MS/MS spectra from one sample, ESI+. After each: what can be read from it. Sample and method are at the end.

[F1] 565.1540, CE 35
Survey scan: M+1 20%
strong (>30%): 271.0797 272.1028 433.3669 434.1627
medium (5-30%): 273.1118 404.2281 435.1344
Best ion formula, uncertain: C26H29O14+. A better scan would help confirm this. Observed at 45.5 min.

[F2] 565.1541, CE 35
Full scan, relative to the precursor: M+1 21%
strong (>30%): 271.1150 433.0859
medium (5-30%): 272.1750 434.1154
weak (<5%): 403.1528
Best ion formula, uncertain: C26H29O14+. A better scan would help confirm this. Observed at 45.5 min.

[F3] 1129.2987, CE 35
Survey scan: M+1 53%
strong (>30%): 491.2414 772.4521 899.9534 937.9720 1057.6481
Best ion formula, uncertain: C52H57O28+. Another ion of the same compound would help confirm this. Much of the strong signal is not assigned to this ion. Observed at 45.5 min.

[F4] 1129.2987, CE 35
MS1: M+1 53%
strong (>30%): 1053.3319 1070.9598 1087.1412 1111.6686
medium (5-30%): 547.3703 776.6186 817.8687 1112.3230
Best ion formula, uncertain: C52H57O28+. Another ion of the same compound would help confirm this. Much of the strong signal is not assigned to this ion. Observed at 45.5 min.

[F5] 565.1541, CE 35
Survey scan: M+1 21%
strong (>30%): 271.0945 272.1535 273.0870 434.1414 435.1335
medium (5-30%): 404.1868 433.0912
Ion formula C26H29O14+; adduct and structure open. A better scan would help confirm this. Observed at 45.6 min.

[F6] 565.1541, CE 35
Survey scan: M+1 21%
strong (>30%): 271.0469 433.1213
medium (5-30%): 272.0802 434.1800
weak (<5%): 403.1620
Ion formula C26H29O14+; adduct and structure open. A better scan would help confirm this. Observed at 45.6 min.

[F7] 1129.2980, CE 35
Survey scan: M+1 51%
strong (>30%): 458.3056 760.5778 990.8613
Best ion formula, uncertain: C52H57O28+. Another ion of the same compound would help confirm this. Observed at 45.6 min.

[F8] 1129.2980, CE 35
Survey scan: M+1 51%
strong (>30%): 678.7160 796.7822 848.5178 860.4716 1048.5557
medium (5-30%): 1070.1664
Best ion formula, uncertain: C52H57O28+. Another ion of the same compound would help confirm this. Much of the strong signal is not assigned to this ion. Observed at 45.6 min.

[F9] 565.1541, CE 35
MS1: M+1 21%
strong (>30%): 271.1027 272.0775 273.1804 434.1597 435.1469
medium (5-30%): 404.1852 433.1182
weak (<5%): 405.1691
Best ion formula, uncertain: C26H29O14+. A better scan would help confirm this. Observed at 45.6 min.

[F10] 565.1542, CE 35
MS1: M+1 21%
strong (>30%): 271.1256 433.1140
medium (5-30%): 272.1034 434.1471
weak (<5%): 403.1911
Best ion formula, uncertain: C26H29O14+. A better scan would help confirm this. Much of the strong signal is not assigned to this ion. Observed at 45.6 min.

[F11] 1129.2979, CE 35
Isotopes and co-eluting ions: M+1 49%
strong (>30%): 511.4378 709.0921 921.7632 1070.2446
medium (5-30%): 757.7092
Best ion formula, uncertain: C52H57O28+. Another ion of the same compound would help confirm this. Observed at 45.6 min.

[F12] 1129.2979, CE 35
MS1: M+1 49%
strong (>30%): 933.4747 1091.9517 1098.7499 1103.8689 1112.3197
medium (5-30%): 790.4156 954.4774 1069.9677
Best ion formula, uncertain: C52H57O28+. Another ion of the same compound would help confirm this. Much of the strong signal is not assigned to this ion. Observed at 45.6 min.

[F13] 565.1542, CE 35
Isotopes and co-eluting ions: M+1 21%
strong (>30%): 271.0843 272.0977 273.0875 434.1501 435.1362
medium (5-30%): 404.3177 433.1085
Best ion formula, uncertain: C26H29O14+. A better scan would help confirm this. Much of the strong signal is not assigned to this ion. Observed at 45.6 min.

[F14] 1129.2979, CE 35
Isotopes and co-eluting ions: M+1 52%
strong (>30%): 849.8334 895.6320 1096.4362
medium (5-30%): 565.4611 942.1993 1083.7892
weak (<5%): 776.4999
Best ion formula, uncertain: C52H57O28+. Another ion of the same compound would help confirm this. Much of the strong signal is not assigned to this ion. Observed at 45.6 min.

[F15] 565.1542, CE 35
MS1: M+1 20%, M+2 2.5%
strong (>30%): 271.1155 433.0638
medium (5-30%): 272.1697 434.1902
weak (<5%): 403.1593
Best ion formula, uncertain: C26H29O14+. A better scan would help confirm this. Observed at 45.6 min.

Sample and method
Listed for the study as a whole: Petroselinum crispum, blank sample
Instrument: LTQ-FT (Thermo Fisher Scientific)
Run details: treatment: cultivation shelf grown, 15N labeled; cultivar: Paramount; organism: Petroselinum crispum; tissue: shoot
Study: LC-MS analysis of parsley
Repository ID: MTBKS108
